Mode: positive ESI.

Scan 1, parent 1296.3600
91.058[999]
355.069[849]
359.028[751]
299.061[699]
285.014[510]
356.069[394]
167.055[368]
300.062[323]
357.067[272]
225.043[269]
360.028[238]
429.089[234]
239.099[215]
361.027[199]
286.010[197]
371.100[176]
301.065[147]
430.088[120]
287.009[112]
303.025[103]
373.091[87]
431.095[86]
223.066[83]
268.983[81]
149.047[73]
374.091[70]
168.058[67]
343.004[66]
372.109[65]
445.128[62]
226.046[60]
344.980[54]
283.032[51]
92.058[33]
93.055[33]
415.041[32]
Reads as siloxane background ion. Eluted at 452 s.

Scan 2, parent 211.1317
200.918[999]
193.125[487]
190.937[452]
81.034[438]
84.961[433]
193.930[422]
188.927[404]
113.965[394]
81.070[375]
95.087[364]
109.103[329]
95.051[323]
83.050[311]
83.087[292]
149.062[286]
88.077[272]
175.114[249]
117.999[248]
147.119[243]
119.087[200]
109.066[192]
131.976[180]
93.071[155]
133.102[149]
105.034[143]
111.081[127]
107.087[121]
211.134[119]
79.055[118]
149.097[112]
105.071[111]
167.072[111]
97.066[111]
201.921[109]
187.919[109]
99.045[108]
Fragments with one fitting formula: 81.070 C6H9+, 81.034 C5H5O+. Eluted at 499 s.

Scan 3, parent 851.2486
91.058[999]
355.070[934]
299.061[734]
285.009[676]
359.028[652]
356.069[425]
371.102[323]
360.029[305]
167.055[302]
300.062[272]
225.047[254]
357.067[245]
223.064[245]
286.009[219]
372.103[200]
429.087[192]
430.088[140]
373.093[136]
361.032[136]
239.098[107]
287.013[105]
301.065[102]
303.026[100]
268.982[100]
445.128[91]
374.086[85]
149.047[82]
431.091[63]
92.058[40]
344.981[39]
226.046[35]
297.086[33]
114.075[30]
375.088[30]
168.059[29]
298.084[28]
Reads as siloxane background ion. Eluted at 401 s.

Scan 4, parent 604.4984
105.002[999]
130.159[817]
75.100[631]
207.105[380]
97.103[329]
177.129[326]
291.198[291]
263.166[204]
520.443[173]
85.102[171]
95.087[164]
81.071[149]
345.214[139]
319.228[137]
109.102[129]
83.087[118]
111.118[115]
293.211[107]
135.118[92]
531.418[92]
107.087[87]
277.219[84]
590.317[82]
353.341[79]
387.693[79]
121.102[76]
Fragments with one fitting formula: 130.159 C8H20N+. Eluted at 394 s.

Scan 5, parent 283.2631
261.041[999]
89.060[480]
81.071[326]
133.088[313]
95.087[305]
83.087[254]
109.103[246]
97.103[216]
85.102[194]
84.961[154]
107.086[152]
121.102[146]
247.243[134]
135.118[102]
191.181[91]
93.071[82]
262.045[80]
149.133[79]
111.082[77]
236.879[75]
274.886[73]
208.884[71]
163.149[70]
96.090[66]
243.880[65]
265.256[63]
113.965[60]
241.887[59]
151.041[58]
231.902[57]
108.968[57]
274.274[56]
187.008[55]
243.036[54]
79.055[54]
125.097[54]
Ion formula C18H35O2+; adduct and structure open. Eluted at 498 s.

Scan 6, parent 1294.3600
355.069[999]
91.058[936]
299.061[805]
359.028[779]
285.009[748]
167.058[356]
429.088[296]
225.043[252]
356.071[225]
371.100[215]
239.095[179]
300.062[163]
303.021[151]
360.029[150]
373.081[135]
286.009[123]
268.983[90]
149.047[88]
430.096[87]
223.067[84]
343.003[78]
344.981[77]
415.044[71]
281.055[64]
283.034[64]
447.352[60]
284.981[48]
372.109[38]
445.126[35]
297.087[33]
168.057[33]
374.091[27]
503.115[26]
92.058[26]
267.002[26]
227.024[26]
Reads as siloxane background ion. Eluted at 446 s.

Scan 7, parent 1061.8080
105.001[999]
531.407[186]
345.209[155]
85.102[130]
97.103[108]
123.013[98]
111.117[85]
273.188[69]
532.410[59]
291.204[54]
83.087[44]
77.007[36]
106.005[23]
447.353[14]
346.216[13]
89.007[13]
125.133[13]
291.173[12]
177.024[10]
Ion formula probably C60H117O10S2+. Eluted at 394 s.
Chance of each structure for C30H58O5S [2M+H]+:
Didodecyl 3,3'-sulphinylbispropionate, CCCCCCCCCCCCOC(=O)CC[S+]([O-])CCC(=O)OCCCCCCCCCCCC, p=0.30
other, p=0.70
Annotated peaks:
85.102 C6H13+
105.001 C3H5O2S+
111.117 C8H15+
345.209 C18H33O4S+

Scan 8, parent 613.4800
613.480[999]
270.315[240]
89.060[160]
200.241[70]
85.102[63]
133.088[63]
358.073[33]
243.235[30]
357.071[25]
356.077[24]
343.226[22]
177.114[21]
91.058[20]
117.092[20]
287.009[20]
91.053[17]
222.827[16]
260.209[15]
Fragments with one fitting formula: 117.092 C6H13O2+, 89.060 C4H9O2+. Eluted at 409 s.

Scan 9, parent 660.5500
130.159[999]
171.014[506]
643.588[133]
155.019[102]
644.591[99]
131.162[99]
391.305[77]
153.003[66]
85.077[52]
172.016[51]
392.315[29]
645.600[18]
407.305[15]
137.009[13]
Fragments with one fitting formula: 130.159 C8H20N+, 85.077 C4H9N2+. Eluted at 395 s.

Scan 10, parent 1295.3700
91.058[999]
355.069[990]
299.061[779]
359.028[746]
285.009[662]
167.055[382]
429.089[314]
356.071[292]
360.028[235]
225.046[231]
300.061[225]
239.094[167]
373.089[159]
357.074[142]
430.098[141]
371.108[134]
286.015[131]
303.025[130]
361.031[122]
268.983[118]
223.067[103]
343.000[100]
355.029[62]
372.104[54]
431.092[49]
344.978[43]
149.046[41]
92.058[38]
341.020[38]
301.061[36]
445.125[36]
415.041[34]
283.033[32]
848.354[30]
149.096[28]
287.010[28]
Reads as siloxane background ion. Eluted at 436 s.

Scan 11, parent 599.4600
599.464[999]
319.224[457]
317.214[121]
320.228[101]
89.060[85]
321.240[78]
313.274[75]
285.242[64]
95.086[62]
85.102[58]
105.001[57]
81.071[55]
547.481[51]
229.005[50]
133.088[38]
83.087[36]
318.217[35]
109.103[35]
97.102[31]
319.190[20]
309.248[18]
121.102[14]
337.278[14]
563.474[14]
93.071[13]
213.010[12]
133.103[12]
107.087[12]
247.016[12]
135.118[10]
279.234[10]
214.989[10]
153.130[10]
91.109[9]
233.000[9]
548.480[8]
Fragments with one fitting formula: 95.086 C7H11+, 89.060 C4H9O2+, 85.102 C6H13+, 81.071 C6H9+. Eluted at 392 s.

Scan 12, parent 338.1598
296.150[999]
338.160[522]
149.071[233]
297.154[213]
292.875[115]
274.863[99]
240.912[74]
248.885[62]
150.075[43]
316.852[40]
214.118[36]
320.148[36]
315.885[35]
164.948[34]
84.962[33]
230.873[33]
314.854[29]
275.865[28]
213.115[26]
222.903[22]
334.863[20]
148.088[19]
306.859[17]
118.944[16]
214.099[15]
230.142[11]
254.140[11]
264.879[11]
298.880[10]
Candidate ion formulas, none certain: C17H24NO6+, score 0.14. Mass differences fit C2H2O to 296.150. Eluted at 468 s.

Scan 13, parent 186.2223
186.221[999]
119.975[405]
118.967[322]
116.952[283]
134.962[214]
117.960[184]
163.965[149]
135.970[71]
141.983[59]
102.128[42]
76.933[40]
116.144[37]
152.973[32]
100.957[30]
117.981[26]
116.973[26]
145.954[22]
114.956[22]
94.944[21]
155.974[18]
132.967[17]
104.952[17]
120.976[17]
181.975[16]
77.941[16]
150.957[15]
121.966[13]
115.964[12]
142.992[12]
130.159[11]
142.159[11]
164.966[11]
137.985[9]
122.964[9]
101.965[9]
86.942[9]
Ion formula C12H28N+; adduct and structure open. Possibly formed in the source. Much of the strong signal is not assigned to this ion. Eluted at 463 s.

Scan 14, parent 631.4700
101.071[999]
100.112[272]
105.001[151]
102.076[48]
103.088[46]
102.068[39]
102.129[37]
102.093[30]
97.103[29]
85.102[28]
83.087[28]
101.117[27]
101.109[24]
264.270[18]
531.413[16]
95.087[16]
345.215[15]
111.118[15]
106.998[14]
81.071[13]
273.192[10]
Fragments with one fitting formula: 101.071 C4H9N2O+, 100.112 C6H14N+. Eluted at 394 s.

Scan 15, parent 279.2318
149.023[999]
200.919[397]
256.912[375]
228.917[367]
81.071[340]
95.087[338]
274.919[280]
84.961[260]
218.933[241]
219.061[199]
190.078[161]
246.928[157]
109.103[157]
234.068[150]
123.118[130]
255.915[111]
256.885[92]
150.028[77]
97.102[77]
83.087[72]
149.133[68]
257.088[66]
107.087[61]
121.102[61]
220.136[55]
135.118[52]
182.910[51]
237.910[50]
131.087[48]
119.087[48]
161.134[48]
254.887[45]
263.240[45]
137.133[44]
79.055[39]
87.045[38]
Ion formula C18H31O2+; adduct and structure open. A better scan would help confirm this. Much of the strong signal is not assigned to this ion. Eluted at 519 s.

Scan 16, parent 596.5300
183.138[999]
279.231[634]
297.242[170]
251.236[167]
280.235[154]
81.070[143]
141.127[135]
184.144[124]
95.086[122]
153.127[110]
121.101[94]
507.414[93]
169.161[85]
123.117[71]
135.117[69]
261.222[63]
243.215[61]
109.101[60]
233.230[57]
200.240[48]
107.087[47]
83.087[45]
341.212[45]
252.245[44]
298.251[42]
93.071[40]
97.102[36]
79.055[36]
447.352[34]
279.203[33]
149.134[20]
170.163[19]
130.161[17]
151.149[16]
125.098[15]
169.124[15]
Fragments with one fitting formula: 123.117 C9H15+, 109.101 C8H13+, 95.086 C7H11+, 81.070 C6H9+. Eluted at 416 s.

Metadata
Study organism: Homo sapiens
Mass spectrometer: Q Exactive
Preparation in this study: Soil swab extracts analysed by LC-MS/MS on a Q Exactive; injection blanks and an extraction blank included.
Sample metadata: time: 18 days since placement; health: post rupture; material: soil beneath corpse left hip; setting: pine forest; treatment: corpse decomposition
Project: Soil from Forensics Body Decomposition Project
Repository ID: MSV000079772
